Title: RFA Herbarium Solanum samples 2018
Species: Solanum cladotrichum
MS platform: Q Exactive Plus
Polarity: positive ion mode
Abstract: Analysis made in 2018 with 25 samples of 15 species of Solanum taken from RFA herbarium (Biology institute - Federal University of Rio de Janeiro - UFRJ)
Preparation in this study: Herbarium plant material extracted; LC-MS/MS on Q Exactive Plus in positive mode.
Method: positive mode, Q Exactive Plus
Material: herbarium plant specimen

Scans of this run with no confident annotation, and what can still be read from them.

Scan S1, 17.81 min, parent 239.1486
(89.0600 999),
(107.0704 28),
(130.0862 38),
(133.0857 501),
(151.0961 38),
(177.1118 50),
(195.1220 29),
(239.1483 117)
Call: [M+H]+ of C10H22O6, probably pentaethylene glycol, OCCOCCOCCOCCOCCO. Likely class: Organooxygen compounds. (p = 0.90).
Ranked candidates for C10H22O6 [M+H]+: pentaethylene glycol, OCCOCCOCCOCCOCCO (0.90); something else (0.10)
Fragment ions: 89.0600 C4H9O2+ from *CCOCCO; 133.0857 C6H13O3+ from *CCOCCOCCO; 177.1118 C8H17O4+ from *CCOCCOCCOCCO; 239.1483 C10H23O6+ precursor

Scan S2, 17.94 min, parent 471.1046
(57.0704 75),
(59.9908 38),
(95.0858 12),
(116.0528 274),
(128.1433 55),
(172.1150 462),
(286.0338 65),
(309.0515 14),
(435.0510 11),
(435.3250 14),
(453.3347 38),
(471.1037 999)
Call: Probably not a sample metabolite as such: aluminium adduct ion, AlC17H25O12Na+. (p = 0.61)

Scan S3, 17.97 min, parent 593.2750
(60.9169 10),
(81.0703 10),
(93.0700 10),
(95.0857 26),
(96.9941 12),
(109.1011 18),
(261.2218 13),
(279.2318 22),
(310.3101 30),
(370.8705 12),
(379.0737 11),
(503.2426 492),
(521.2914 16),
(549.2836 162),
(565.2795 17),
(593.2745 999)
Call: Likely formula C35H36N4O5 ([M+H]+, ion C35H37N4O5+). Likely class: Tetrapyrroles and derivatives. (p = 0.72).
Ranked candidates for C35H36N4O5 [M+H]+: C=CC1=C(C)c2cc3[nH]c(c4c5[nH]c(cc6nc(cc1n2)C(C)=C6CC)c(C)c5C(=O)OC4=O)C(CCC(=O)OCC)C3C (0.50); something else (0.50)
Fragment ions: 95.0857 C7H11+; 503.2426 C32H31N4O2+ (C3H6O3 lost); 549.2836 C34H37N4O3+ (CO2 lost); 593.2745 C35H37N4O5+ precursor

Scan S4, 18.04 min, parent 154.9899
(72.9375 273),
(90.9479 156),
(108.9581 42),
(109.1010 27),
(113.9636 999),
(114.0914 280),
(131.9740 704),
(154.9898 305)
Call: Reads as inorganic or metal-containing ion. (p = 0.80)

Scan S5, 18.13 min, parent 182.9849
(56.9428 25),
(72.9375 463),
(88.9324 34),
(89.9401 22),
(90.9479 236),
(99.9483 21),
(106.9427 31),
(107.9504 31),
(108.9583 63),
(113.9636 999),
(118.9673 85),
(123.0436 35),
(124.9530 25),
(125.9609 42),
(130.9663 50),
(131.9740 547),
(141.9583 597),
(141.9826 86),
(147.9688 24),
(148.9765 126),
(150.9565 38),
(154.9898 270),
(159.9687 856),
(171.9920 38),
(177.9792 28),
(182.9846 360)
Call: Reads as inorganic or metal-containing ion. (p = 0.80)

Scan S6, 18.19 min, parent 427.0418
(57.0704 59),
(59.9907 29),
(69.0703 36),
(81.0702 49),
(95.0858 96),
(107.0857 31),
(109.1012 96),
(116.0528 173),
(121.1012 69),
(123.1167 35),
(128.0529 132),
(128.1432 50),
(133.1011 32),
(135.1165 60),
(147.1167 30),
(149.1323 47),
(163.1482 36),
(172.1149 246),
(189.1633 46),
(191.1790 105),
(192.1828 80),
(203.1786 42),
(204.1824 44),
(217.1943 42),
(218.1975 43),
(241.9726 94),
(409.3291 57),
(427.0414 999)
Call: Small ions: 163.1482 C12H19+, 149.1323 C11H17+, 147.1167 C11H15+, 135.1165 C10H15+, 133.1011 C10H13+, 128.1432 C8H18N+, 123.1167 C9H15+, 121.1012 C9H13+, 109.1012 C8H13+, 107.0857 C8H11+, 95.0858 C7H11+, 81.0702 C6H9+, 69.0703 C5H9+.

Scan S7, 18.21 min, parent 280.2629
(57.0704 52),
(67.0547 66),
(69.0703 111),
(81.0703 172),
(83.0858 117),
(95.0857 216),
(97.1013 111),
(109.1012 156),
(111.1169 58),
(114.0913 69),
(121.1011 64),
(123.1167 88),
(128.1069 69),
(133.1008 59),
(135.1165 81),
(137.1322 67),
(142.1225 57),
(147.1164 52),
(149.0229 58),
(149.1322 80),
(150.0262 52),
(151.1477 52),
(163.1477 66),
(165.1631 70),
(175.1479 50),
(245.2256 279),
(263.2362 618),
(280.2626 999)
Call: A weak lead: FA 18:2 amide, C18H33NO, [M+H]+. (p = 0.66).
Fragment ions: 57.0704 C4H9+; 67.0547 C5H7+; 69.0703 C5H9+; 81.0703 C6H9+; 83.0858 C6H11+; 95.0857 C7H11+; 97.1013 C7H13+; 109.1012 C8H13+; 111.1169 C8H15+; 114.0913 C6H12NO+; 121.1011 C9H13+; 123.1167 C9H15+; 128.1069 C7H14NO+; 133.1008 C10H13+; 135.1165 C10H15+; 137.1322 C10H17+; 142.1225 C8H16NO+; 147.1164 C11H15+; 149.1322 C11H17+; 151.1477 C11H19+; 163.1477 C12H19+; 165.1631 C12H21+; 245.2256 C18H29+ (H2O + NH3 lost); 263.2362 C18H31O+ (NH3 lost); 280.2626 C18H34NO+ precursor

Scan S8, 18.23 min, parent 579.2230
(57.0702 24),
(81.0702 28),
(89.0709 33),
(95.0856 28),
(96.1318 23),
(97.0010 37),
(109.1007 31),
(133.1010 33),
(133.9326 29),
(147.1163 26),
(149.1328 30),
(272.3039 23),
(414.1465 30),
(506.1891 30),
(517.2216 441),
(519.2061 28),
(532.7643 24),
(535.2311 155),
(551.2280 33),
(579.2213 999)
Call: Small ions: 147.1163 C11H15+, 133.1010 C10H13+, 109.1007 C8H13+, 95.0856 C7H11+, 89.0709 C3H9N2O+, 81.0702 C6H9+, 57.0702 C4H9+.

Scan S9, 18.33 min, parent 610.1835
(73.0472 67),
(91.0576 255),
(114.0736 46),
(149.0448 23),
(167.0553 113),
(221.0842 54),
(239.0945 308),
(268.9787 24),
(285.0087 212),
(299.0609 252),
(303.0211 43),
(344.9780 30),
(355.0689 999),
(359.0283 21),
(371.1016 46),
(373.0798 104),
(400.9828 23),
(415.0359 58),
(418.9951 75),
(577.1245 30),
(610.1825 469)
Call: Reads as siloxane background ion. (p = 0.95)

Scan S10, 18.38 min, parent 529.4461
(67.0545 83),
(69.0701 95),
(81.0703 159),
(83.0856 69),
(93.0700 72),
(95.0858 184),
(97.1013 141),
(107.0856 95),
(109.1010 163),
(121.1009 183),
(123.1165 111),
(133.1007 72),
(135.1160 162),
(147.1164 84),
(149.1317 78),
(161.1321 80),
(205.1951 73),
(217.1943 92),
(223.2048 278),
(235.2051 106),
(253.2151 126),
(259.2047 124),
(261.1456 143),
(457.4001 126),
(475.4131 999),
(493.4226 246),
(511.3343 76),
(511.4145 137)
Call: Small ions: 161.1321 C12H17+, 147.1164 C11H15+, 133.1007 C10H13+, 123.1165 C9H15+, 121.1009 C9H13+, 109.1010 C8H13+, 107.0856 C8H11+, 97.1013 C7H13+, 95.0858 C7H11+, 93.0700 C7H9+, 83.0856 C6H11+, 81.0703 C6H9+, 69.0701 C5H9+, 67.0545 C5H7+. Ranked ion formulas (unconfirmed): C31H61O6+ (score 0.45, explains 75%).

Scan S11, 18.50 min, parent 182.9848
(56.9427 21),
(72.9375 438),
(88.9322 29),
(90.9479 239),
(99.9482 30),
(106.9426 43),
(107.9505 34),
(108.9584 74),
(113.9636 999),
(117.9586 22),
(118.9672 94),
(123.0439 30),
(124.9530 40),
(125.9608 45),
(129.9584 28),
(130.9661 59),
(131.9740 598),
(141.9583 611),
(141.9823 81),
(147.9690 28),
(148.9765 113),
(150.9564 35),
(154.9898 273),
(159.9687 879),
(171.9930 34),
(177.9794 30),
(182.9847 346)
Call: Reads as inorganic or metal-containing ion. (p = 0.80)

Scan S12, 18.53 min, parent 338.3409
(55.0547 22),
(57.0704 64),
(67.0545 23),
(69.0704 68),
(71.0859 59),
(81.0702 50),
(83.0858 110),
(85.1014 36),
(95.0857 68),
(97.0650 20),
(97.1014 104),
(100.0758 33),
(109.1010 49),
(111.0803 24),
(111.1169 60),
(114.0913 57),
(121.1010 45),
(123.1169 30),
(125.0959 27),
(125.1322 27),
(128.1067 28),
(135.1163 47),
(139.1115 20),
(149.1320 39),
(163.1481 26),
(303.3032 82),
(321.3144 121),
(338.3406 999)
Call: A weak lead: FA 22:1 amide, C22H43NO, [M+H]+. (p = 0.50).
Fragment ions: 55.0547 C4H7+; 57.0704 C4H9+; 67.0545 C5H7+; 69.0704 C5H9+; 71.0859 C5H11+; 81.0702 C6H9+; 83.0858 C6H11+; 85.1014 C6H13+; 95.0857 C7H11+; 97.0650 C6H9O+; 97.1014 C7H13+; 100.0758 C5H10NO+; 109.1010 C8H13+; 111.0803 C7H11O+; 111.1169 C8H15+; 114.0913 C6H12NO+; 121.1010 C9H13+; 123.1169 C9H15+; 125.0959 C8H13O+; 125.1322 C9H17+; 128.1067 C7H14NO+; 135.1163 C10H15+; 139.1115 C9H15O+; 149.1320 C11H17+; 163.1481 C12H19+; 321.3144 C22H41O+ (NH3 lost); 338.3406 C22H44NO+ precursor

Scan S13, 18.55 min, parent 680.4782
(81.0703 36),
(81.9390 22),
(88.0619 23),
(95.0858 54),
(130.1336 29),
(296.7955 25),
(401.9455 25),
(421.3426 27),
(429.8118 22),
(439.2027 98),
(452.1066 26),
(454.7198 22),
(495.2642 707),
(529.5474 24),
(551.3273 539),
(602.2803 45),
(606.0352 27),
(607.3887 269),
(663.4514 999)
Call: [M+NH4]+ of C42H63O4P, probably Tris(2,4-di-tert-butylphenyl)phosphate, CC(C)(C)c1ccc(OP(=O)(Oc2ccc(C(C)(C)C)cc2C(C)(C)C)Oc2ccc(C(C)(C)C)cc2C(C)(C)C)c(C(C)(C)C)c1. Likely class: Organic phosphoric acids and derivatives. (p = 0.72).
Ranked candidates for C42H63O4P [M+NH4]+: Tris(2,4-di-tert-butylphenyl)phosphate, CC(C)(C)c1ccc(OP(=O)(Oc2ccc(C(C)(C)C)cc2C(C)(C)C)Oc2ccc(C(C)(C)C)cc2C(C)(C)C)c(C(C)(C)C)c1 (0.72); tris(3,5-ditert-butylphenyl) phosphate, CC(C)(C)c1cc(OP(=O)(Oc2cc(C(C)(C)C)cc(C(C)(C)C)c2)Oc2cc(C(C)(C)C)cc(C(C)(C)C)c2)cc(C(C)(C)C)c1 (0.04); something else (0.24)
Fragment ions: 95.0858 C7H11+; 439.2027 C26H32O4P+; 495.2642 C30H40O4P+; 551.3273 C34H48O4P+; 607.3887 C38H56O4P+ (C4H11N lost); 663.4514 C42H64O4P+ (NH3 lost)

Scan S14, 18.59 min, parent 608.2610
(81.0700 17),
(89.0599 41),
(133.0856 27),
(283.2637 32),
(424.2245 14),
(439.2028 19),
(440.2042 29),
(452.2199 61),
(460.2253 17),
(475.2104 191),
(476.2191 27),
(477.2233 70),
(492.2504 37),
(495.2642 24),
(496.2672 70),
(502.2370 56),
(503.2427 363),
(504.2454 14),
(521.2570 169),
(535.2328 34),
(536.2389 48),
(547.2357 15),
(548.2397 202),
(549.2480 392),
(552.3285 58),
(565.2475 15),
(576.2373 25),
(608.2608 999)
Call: Precursor loses C2H4O2 to 548.2397. Small ions: 133.0856 C6H13O3+, 89.0599 C4H9O2+.

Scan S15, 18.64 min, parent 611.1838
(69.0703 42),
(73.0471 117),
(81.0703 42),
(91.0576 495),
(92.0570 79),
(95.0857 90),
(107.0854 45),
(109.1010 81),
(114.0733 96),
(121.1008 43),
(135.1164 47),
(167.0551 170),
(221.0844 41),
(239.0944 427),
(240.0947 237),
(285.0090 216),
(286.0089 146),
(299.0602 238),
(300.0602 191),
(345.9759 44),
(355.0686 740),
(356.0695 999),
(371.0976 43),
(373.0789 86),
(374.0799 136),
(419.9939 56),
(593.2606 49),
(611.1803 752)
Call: Small ions: 109.1010 C8H13+, 95.0857 C7H11+.
